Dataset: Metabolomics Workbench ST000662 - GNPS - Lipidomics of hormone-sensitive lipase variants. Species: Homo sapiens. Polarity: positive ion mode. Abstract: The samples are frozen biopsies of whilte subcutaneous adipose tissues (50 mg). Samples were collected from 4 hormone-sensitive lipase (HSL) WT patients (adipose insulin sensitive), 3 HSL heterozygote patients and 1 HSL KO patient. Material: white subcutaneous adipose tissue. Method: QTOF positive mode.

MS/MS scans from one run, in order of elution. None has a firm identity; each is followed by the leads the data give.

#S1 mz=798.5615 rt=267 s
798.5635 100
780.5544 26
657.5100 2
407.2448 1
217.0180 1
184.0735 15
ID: Precursor loses H2O to 780.5544. Fragments: 780.5544 C44H79NO8P+, 184.0735 C5H15NO4P+. Tentatively the lipid PC 36:4;O (C44H80NO9P, [M+H]+).

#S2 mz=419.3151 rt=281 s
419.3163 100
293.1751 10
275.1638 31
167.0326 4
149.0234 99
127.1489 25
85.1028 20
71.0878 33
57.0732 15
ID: Main product ions: 275.1638 C17H23O3+, 149.0234 C8H5O3+, 127.1489 C9H19+. Likely Diisononyl phthalate, CC(C)CCCCCCOC(=O)c1ccccc1C(=O)OCCCCCCC(C)C or a close isomer (C26H42O4, [M+H]+).
Candidates for C26H42O4 [M+H]+, with the chance of each: Diisononyl phthalate, CC(C)CCCCCCOC(=O)c1ccccc1C(=O)OCCCCCCC(C)C (0.42); Bis(3,5,5-trimethylhexyl) phthalate, CC(CCOC(=O)c1ccccc1C(=O)OCCC(C)CC(C)(C)C)CC(C)(C)C (0.08); not listed (0.50)

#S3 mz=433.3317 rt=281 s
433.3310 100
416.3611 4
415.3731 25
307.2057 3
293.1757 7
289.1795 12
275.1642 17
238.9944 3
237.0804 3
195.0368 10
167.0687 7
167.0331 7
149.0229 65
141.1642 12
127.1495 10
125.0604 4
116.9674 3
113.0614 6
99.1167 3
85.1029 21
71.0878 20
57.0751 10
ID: C27H45O4+; most likely C27H44O4 as [M+H]+. No structure assigned. This scan alone may not settle the call.
Candidates for C27H44O4 [M+H]+, with the chance of each: 2-O-decyl 1-O-nonyl benzene-1,2-dicarboxylate, CCCCCCCCCCOC(=O)c1ccccc1C(=O)OCCCCCCCCC (0.07); CC(CCCOC(=O)c1ccccc1C(=O)OCCC(C)CC(C)(C)C)CC(C)(C)C (in silico) (0.05); 4-O-decyl 1-O-nonyl benzene-1,4-dicarboxylate, CCCCCCCCCCOC(=O)c1ccc(C(=O)OCCCCCCCCC)cc1 (0.04); not listed (0.84)

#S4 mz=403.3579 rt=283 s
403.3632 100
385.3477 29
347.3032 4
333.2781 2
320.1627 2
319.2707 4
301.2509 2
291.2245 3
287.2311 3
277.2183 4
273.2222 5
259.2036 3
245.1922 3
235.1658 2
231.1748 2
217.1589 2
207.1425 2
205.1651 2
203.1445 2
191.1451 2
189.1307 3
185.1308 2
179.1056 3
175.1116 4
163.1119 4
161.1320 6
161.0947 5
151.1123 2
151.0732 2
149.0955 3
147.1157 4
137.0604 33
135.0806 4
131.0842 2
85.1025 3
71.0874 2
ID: Precursor loses H2O to 385.3477. By mass alone: 161.1320 C12H17+, 151.1123 C10H15O+. Ranked ion formulas (unconfirmed): C27H47O2+ (score 0.95, explains 57%).

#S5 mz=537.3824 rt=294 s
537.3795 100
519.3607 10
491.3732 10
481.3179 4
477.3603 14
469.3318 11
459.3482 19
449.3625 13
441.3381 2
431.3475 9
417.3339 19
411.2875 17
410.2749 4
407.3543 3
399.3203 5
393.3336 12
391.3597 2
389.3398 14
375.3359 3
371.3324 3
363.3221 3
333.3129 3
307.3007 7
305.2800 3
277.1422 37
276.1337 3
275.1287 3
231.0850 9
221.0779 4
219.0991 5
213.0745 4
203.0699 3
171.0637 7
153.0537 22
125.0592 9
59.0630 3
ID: Precursor loses C4H8 to 481.3179, C2H4O2 to 477.3603.

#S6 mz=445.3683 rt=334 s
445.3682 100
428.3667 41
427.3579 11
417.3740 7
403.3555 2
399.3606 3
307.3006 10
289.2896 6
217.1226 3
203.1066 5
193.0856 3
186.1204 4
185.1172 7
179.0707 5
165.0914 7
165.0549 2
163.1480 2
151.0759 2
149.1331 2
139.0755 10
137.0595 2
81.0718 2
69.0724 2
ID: Precursor loses H2O to 427.3579, CO to 417.3740. Best ion formula, uncertain: C29H49O3+. This scan alone may not settle the call.

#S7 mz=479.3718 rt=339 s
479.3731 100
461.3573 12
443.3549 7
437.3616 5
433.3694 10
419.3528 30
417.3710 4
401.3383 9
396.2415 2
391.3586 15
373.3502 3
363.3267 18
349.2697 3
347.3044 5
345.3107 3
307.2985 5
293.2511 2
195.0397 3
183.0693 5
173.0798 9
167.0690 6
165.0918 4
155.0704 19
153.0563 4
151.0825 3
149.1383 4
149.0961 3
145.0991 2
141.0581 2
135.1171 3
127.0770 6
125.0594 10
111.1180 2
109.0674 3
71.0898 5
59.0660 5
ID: Precursor loses C2H2O to 437.3616, C2H4O2 to 419.3528. Main product ions: 419.3528 C27H47O3+, 363.3267 C24H43O2+, 155.0704 C8H11O3+. C29H51O5+; most likely C29H50O5 as [M+H]+. No structure assigned.

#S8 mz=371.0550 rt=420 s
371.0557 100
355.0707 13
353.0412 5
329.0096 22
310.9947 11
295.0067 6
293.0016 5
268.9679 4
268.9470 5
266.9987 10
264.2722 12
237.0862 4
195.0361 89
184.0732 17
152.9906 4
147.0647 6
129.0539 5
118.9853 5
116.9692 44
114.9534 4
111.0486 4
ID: Likely metal adduct ion.

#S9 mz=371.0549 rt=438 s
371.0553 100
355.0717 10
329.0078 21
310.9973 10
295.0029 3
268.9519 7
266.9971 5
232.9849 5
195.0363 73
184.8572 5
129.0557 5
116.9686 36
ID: Likely metal adduct ion.

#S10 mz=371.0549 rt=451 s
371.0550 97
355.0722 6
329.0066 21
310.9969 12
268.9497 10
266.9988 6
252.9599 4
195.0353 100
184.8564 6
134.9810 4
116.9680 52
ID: Likely metal adduct ion.

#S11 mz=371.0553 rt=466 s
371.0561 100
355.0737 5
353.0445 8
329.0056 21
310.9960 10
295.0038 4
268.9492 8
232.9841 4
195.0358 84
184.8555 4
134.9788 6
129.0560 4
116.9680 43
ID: Likely metal adduct ion.

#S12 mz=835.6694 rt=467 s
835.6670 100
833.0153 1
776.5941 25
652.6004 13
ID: Precursor loses C3H9N to 776.5941. Probably SM 42:2;O2, C47H93N2O6P, as [M+Na]+.

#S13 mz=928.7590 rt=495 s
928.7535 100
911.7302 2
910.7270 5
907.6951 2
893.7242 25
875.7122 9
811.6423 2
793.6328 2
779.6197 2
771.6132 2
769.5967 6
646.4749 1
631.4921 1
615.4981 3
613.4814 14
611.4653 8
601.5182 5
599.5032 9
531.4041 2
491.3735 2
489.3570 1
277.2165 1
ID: Precursor loses H2O + NH3 to 893.7242. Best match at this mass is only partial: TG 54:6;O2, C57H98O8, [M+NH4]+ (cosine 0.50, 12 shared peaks). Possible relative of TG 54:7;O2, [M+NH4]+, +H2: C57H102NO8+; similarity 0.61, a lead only.

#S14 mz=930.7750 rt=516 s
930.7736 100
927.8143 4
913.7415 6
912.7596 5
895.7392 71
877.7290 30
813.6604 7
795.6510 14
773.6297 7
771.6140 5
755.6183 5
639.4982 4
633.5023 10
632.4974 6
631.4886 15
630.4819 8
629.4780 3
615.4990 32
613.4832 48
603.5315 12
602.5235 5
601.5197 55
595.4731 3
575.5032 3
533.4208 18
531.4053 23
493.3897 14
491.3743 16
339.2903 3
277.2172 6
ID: Precursor loses H2O + NH3 to 895.7392. The ion is C57H104NO8+. This scan alone may not settle the call.

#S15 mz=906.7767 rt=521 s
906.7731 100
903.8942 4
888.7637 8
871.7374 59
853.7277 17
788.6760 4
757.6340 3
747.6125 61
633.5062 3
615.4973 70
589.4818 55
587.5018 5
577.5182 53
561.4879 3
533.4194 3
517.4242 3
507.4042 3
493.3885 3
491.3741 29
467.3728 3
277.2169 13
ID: Precursor loses H2O to 888.7637, H2O + NH3 to 871.7374. The ion is C55H104NO8+.

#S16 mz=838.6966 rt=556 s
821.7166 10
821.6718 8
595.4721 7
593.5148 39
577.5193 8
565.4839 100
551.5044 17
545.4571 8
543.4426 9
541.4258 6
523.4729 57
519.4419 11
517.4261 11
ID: Peaks explained: 593.5148 C37H69O5+, 565.4839 C35H65O5+, 551.5044 C35H67O4+, 523.4729 C33H63O4+. Best ion formula, uncertain: C53H92NO6+.
